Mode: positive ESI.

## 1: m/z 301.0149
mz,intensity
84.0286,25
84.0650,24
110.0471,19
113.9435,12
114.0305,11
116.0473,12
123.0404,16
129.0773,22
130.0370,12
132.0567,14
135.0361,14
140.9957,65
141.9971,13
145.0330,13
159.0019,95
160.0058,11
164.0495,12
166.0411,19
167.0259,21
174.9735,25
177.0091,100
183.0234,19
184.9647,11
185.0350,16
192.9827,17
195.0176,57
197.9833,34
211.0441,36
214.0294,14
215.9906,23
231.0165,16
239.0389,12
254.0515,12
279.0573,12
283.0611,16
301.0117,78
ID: Not annotated. tR 2.6 min.

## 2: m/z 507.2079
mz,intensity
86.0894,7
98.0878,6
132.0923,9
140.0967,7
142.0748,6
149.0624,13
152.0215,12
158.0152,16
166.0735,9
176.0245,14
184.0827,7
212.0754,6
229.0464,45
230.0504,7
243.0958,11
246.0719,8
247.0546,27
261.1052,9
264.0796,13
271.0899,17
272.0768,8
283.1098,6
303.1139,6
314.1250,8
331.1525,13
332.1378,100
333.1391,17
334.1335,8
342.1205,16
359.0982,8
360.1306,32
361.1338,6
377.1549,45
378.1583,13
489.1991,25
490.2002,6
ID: Candidate ion formulas, none certain: C23H31N4O9+ (96% of fragment height). tR 3.3 min.

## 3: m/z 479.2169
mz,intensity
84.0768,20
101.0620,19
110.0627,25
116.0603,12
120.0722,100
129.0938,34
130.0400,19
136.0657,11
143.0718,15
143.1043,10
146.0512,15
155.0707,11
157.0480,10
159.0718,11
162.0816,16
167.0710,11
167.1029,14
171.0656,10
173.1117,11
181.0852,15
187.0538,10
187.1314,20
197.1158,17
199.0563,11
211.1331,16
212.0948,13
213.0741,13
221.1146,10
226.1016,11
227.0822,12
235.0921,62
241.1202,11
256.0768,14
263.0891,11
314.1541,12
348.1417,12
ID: Fragments with one fitting formula: 167.0710 C9H11O3+, 155.0707 C8H11O3+. tR 3.5 min.

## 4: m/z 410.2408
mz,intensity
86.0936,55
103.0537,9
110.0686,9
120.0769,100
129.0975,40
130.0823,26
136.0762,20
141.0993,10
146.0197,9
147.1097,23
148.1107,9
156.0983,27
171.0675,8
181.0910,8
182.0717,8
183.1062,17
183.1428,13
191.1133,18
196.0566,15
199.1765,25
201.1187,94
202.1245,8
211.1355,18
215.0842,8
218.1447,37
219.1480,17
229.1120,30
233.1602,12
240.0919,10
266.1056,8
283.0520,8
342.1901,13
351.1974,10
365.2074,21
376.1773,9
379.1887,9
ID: Best ion formula, uncertain: C19H32N5O5+. tR 3.7 min.

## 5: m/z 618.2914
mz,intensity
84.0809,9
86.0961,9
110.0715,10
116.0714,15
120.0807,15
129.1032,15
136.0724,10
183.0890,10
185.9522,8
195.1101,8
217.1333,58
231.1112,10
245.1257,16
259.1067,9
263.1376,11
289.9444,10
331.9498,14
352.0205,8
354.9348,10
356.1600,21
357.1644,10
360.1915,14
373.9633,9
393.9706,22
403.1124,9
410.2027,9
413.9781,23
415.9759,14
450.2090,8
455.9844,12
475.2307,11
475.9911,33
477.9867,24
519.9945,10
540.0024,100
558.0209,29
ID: Best ion formula, uncertain: C33H40N5O7+. Some main peaks are unassigned, so the spectrum may be mixed. tR 4.4 min.

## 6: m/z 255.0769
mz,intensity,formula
54.9143,2,
73.0284,2,
98.1019,2,
105.0688,2,
128.0628,2,
130.0025,2,
138.0264,2,
140.0483,2,
143.0701,2,
147.0537,1,
151.0069,2,
153.0634,2,
154.0652,29,C11H8N+
155.0672,5,
168.0428,2,
170.1849,2,
171.0807,1,
179.0620,3,
180.0720,2,
181.0765,100,C12H9N2+
181.9906,1,
182.0784,16,
185.0733,2,
187.1217,1,
191.0601,2,
206.0586,1,
208.8359,2,
209.0721,47,
210.0739,6,
216.9297,3,
225.9427,1,
227.0818,81,C13H11N2O2+
228.0849,12,
229.0864,3,
243.0060,2,
255.0756,2,C14H11N2O3+ precursor
ID: C14H11N2O3+; most likely C14H10N2O3 as [M+H]+. No structure assigned. A better scan would help confirm this. tR 4.6 min.

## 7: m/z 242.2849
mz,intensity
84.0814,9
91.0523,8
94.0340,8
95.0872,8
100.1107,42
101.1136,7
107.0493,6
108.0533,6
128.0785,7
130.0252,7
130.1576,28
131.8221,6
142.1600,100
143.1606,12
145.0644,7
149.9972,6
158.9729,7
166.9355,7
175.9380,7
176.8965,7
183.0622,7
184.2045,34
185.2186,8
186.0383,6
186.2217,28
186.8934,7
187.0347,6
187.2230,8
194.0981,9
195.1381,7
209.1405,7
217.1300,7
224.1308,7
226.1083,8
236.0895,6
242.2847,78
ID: Ion formula C16H36N+; adduct and structure open. tR 4.8 min.

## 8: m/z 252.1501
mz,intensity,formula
77.9205,5,
86.0247,5,
93.0301,4,
103.0518,7,
105.0716,5,
120.0463,5,
121.0984,4,
123.0907,35,C7H11N2+
124.0972,6,
130.0650,100,C9H8N+
131.0688,13,
132.0694,6,
132.9268,5,
134.0108,6,
149.0443,4,
150.9995,4,
152.9478,5,
153.0708,5,
153.9895,5,
154.9655,4,
161.9974,4,
162.0379,5,
166.1017,5,
173.0887,4,
176.8938,5,
194.9132,4,
197.1314,4,C15H17+
198.9208,6,
207.0946,7,
216.9292,7,
230.9305,7,
231.9173,5,
232.9296,10,
234.9424,11,
239.0924,4,
248.9375,4,
ID: C16H18N3+; most likely C16H17N3 as [M+H]+. No structure assigned. Likely class: Indoles and derivatives. tR 5.0 min.

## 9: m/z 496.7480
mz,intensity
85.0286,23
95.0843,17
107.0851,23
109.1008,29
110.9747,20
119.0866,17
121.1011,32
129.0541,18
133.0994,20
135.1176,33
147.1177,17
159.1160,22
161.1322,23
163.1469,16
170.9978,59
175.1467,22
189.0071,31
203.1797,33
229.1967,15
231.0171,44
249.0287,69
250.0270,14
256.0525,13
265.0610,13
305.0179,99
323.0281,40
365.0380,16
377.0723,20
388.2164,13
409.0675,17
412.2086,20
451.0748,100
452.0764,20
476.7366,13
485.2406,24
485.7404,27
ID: Fragments with one fitting formula: 161.1322 C12H17+, 159.1160 C12H15+, 135.1176 C10H15+, 121.1011 C9H13+, 109.1008 C8H13+, 107.0851 C8H11+, 85.0286 C4H5O2+. tR 5.5 min.

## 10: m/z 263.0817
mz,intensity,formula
94.0722,1,
140.0498,26,C10H6N+
141.0525,3,
166.0574,2,
167.0608,100,C11H7N2+
167.1430,1,
168.0648,15,
170.0815,1,
185.0710,64,
186.0740,10,
195.0556,2,
196.0565,2,
213.0634,5,
260.9199,1,
263.0783,1,C16H11N2O2+ precursor
ID: Tentatively furan-2-yl(9H-pyrido[3,4-b]indol-1-yl)methanone, O=C(c1ccco1)c1nccc2c1[nH]c1ccccc12 (C16H10N2O2, [M+H]+). tR 5.9 min.
Possible structures for C16H10N2O2 [M+H]+ (probability): furan-2-yl(9H-pyrido[3,4-b]indol-1-yl)methanone, O=C(c1ccco1)c1nccc2c1[nH]c1ccccc12 0.66; furan-2-yl(pyrrolo[1,2-a]quinoxalin-4-yl)methanone, O=C(c1ccco1)c1nc2ccccc2n2cccc12 0.03; something else 0.31

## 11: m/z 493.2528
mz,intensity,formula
85.1034,6,
91.0617,5,
95.0863,5,C7H11+
97.1021,6,
111.1206,5,
123.1181,5,
142.0346,5,
147.1210,5,
160.1202,5,
173.0728,5,
176.9907,54,
185.0118,6,
189.0517,5,
191.0716,5,
195.0032,100,C3H9NaO6P+
196.0078,5,
213.0122,5,C3H11NaO7P+
217.9624,5,
225.1521,5,
254.0901,5,
269.0371,21,
280.0893,5,
281.1754,8,
299.2584,78,C18H35O3+
299.3175,5,
300.2610,17,
339.2498,10,C18H36NaO4+
362.8383,5,
366.8633,5,
374.3410,5,
401.2085,15,C20H34O6P+
419.2173,14,
423.2299,5,
436.3349,5,
475.2393,6,
493.2515,78,C21H43NaO9P+ precursor
ID: Likely the lipid LPG 15:0 (C21H43O9P, [M+Na]+). tR 6.3 min.

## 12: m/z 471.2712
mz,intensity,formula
95.0858,2,
98.9829,7,
100.0767,2,
109.0999,3,
123.1157,6,C9H15+
125.1334,4,
130.0862,2,
137.1331,3,
148.1088,2,
155.0106,12,C3H8O5P+
158.0092,2,
161.1356,2,
173.0217,6,C3H10O6P+
203.0261,3,
207.2148,2,
211.0370,3,
225.1488,3,
225.2182,3,
243.2355,2,
244.2344,2,
247.0580,3,
247.1306,54,
248.1317,7,
249.1436,2,
249.1821,3,
265.1434,2,
299.2576,100,C18H35O3+
300.2610,20,
301.2609,2,
345.2002,2,
360.6605,2,
379.2318,2,
405.1601,2,
406.1852,2,
423.1665,3,
424.1696,3,
ID: Best ion formula, uncertain: C21H44O9P+. Likely class: Glycerophospholipids. tR 6.3 min.

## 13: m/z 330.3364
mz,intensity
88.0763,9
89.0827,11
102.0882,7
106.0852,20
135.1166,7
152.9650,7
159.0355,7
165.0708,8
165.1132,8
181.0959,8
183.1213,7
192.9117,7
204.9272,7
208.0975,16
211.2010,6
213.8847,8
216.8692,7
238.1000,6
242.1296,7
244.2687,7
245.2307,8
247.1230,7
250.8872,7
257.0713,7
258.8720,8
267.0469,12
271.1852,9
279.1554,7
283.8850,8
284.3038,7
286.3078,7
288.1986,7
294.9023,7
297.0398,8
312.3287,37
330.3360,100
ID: Best ion formula, uncertain: C20H44NO2+. tR 6.5 min.

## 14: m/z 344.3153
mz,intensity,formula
79.0547,6,C6H7+
85.0998,6,
88.0743,9,
91.0523,6,
95.0847,14,C7H11+
96.9416,6,
106.0871,23,C4H12NO2+
107.0901,6,
109.0984,7,
111.1186,13,
135.1108,6,
136.0645,6,
143.0957,9,
149.0977,6,
159.0330,6,
173.1279,7,
174.1281,12,
175.1294,6,
187.0431,6,
221.0847,9,
232.1535,6,
239.2399,6,
249.2087,7,
258.1465,7,
261.9228,7,
280.3391,6,
283.2623,100,C18H35O2+
284.2681,22,
287.9017,7,
297.2986,13,
302.1322,6,
316.2355,7,
326.3011,6,
338.9868,7,
342.2631,6,
344.3203,9,
ID: C20H42NO3+; most likely C20H41NO3 as [M+H]+. No structure assigned. tR 6.7 min.
Possible structures for C20H41NO3 [M+H]+ (probability): N,N-bis(2-hydroxyethyl)hexadecanamide, CCCCCCCCCCCCCCCC(=O)N(CCO)CCO 0.43; something else 0.57

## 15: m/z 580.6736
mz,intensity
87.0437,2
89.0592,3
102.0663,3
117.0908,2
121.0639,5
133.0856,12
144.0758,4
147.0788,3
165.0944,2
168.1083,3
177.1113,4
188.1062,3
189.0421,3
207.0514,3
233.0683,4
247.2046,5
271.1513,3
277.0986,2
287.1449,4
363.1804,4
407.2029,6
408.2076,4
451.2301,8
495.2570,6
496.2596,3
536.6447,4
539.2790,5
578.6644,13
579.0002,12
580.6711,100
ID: Fragments with one fitting formula: 144.0758 C5H10N3O2+, 89.0592 C4H9O2+, 87.0437 C4H7O2+. Commonly read as 89.0592 (polyethylene glycol unit), though other structures fit. tR 6.9 min.

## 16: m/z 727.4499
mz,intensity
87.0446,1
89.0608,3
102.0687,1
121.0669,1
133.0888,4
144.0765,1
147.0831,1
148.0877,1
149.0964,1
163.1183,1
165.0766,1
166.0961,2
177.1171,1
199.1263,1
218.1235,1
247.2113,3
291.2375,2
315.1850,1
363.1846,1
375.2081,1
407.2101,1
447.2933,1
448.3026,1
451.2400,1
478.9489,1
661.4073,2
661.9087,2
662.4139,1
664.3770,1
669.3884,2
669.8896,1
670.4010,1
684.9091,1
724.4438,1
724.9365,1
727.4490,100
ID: Fragments with one fitting formula: 149.0964 C10H13O+, 87.0446 C4H7O2+. tR 7.0 min.

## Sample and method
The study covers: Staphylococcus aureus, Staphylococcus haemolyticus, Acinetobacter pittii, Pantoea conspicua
Acquired on: maXis
Preparation in this study: 50% MeOH extraction of bacterial isolates; C18 reversed-phase UHPLC, Bruker maXis Impact QTOF, positive mode LC-MS/MS, 5 uL injection.
Run details: extract: 50% methanol; material: bacterial isolate extract; method: C18 reversed phase, positive mode, maXis Impact
Data set: Metabolome vs Metagenome Project
Keywords: Bacteria, ISS
Accession: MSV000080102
